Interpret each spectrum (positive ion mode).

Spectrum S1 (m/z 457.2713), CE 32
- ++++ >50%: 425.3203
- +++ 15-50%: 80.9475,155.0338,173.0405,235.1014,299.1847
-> Composition C26H42KO4+; not identified further. This ion alone may not settle the call. Retention time: 17.3 min.

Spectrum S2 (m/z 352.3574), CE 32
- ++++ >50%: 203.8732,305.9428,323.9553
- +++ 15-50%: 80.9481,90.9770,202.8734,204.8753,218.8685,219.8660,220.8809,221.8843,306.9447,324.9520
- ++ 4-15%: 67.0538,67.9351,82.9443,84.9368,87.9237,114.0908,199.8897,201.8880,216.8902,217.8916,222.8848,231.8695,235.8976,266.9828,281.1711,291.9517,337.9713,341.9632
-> Composition C23H46NO+; not identified further. This ion alone may not settle the call. Some main peaks are unassigned, so the spectrum may be mixed. The spectrum may be mixed. Retention time: 17.3 min.

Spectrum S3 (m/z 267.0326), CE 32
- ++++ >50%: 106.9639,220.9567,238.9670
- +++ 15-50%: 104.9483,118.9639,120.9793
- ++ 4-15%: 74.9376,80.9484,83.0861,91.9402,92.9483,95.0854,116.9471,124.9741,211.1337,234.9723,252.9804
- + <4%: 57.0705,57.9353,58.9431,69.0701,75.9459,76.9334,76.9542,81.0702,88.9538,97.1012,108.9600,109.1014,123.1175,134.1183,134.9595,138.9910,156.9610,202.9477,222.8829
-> Likely inorganic or metal-containing ion. Confidence 0.80. The spectrum may be mixed. Retention time: 17.3 min.

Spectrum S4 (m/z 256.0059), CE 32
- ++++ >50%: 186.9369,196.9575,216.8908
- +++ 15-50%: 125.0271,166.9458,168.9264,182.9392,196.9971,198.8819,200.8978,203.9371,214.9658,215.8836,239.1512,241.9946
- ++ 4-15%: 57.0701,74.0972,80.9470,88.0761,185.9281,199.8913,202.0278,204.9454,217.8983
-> Likely inorganic or metal-containing ion. Confidence 0.80. Retention time: 17.4 min.

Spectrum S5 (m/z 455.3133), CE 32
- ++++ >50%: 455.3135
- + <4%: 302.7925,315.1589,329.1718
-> Best ion formula, uncertain: C27H44NaO4+. Retention time: 17.3 min.

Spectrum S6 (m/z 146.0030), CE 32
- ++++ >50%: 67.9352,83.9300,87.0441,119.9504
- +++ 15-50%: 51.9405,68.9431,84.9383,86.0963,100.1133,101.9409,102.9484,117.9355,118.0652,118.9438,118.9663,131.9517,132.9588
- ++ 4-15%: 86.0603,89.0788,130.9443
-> Likely inorganic or metal-containing ion. Confidence 0.80. Retention time: 17.3 min.

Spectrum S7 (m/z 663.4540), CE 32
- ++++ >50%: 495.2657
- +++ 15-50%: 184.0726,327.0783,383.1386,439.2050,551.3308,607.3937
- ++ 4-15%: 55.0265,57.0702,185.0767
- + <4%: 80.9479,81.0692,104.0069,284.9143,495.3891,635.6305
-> Likely Tris(2,4-di-tert-butylphenyl)phosphate, CC(C)(C)c1ccc(OP(=O)(Oc2ccc(C(C)(C)C)cc2C(C)(C)C)Oc2ccc(C(C)(C)C)cc2C(C)(C)C)c(C(C)(C)C)c1 or a close isomer (C42H63O4P, [M+H]+). Class: Organic phosphoric acids and derivatives. Confidence 0.78. Retention time: 17.3 min.
Peaks: 607.3937 = C38H56O4P+ (C4H8 lost); 551.3308 = C34H48O4P+ (C8H16 lost); 495.2657 = C30H40O4P+ (C12H24 lost); 439.2050 = C26H32O4P+; 327.0783 = C18H16O4P+; 57.0702 = C4H9+
Possible structures for C42H63O4P [M+H]+ (probability): 0.30 Tris(2,4-di-tert-butylphenyl)phosphate, CC(C)(C)c1ccc(OP(=O)(Oc2ccc(C(C)(C)C)cc2C(C)(C)C)Oc2ccc(C(C)(C)C)cc2C(C)(C)C)c(C(C)(C)C)c1; 0.05 tris(3,5-ditert-butylphenyl) phosphate, CC(C)(C)c1cc(OP(=O)(Oc2cc(C(C)(C)C)cc(C(C)(C)C)c2)Oc2cc(C(C)(C)C)cc(C(C)(C)C)c2)cc(C(C)(C)C)c1; 0.05 tris[2-(2,4,4-trimethylpentan-2-yl)phenyl] phosphate, CC(C)(C)CC(C)(C)c1ccccc1OP(=O)(Oc1ccccc1C(C)(C)CC(C)(C)C)Oc1ccccc1C(C)(C)CC(C)(C)C; 0.60 something else

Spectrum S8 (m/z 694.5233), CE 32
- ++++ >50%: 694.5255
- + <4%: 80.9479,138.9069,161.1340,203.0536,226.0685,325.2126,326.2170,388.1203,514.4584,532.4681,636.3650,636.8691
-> Composition C38H73NNaO8+; not identified further. This ion alone may not settle the call. Retention time: 17.4 min.

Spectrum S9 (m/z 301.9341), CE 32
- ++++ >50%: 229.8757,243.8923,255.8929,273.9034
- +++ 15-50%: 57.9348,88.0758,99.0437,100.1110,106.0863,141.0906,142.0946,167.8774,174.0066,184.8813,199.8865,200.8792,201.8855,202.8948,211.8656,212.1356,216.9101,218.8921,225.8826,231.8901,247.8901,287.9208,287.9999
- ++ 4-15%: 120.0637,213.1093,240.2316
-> Likely inorganic or metal-containing ion. Confidence 0.80. The spectrum may be mixed. Retention time: 17.4 min.

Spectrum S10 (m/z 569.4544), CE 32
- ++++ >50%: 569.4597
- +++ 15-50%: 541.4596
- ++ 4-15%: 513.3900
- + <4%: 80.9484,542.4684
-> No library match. Tentative formulas, best first: C32H61N2O6+ (score 0.15, explains 66%). Losses from the precursor: CO to 541.4596. Retention time: 17.4 min.

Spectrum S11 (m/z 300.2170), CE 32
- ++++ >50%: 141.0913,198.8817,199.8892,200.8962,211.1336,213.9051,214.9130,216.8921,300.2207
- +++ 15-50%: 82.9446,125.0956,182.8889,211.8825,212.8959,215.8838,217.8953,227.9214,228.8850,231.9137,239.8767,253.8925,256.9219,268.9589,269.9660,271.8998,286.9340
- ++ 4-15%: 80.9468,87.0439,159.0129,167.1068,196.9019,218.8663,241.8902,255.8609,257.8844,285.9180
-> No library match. No confident formula. Small ions: 141.0913 C8H13O2+, 87.0439 C4H7O2+. The spectrum may be mixed. Retention time: 17.4 min.

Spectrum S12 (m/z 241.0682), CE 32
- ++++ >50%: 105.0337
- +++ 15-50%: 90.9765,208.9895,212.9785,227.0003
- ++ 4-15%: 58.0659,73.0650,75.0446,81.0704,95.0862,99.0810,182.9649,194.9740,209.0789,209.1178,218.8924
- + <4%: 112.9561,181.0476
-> Best ion formula, uncertain: C9H14NaO6+. This spectrum alone may not be enough to confirm it. The spectrum may be mixed. Retention time: 17.4 min.

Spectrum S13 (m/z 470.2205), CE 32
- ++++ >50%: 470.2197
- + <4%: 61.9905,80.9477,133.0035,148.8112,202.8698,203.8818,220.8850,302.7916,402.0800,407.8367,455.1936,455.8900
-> Composition C30H29N3NaO+; not identified further. This ion alone may not settle the call. Retention time: 17.3 min.

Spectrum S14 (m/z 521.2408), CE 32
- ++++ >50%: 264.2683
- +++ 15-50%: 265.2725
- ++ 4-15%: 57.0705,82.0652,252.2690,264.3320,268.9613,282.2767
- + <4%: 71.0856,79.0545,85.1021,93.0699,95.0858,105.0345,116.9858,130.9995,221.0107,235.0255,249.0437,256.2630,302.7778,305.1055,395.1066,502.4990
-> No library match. No confident formula. Small ions: 82.0652 C5H8N+, 57.0705 C4H9+. Retention time: 17.4 min.

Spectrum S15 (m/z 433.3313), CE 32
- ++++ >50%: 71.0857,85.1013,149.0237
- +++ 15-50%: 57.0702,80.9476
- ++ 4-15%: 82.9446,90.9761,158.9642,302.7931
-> Likely formula C27H44O4 ([M+H]+, ion C27H45O4+). Class: Benzene and substituted derivatives. Confidence 0.91. Retention time: 17.3 min.
Peaks: 149.0237 = C8H5O3+; 85.1013 = C6H13+; 71.0857 = C5H11+; 57.0702 = C4H9+
Possible structures for C27H44O4 [M+H]+ (probability): 0.14 CC(C)CCCCCCCOC(=O)c1ccccc1C(=O)OCCCCCCC(C)C; 0.09 2-O-decyl 1-O-nonyl benzene-1,2-dicarboxylate, CCCCCCCCCCOC(=O)c1ccccc1C(=O)OCCCCCCCCC; 0.77 something else

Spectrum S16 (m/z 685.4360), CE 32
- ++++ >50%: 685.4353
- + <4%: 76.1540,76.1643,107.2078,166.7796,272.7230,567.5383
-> Composition C42H63NaO4P+; not identified further. This ion alone may not settle the call. Retention time: 17.3 min.

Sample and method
Sample origin: Homo sapiens
Acquired on: Thermo Q Exactive HF-X Orbitrap
Sample metadata: material: seminal plasma; clinical group: low semen quality; birth outcome: Not-live birth; seminal quality: LSQ
Title: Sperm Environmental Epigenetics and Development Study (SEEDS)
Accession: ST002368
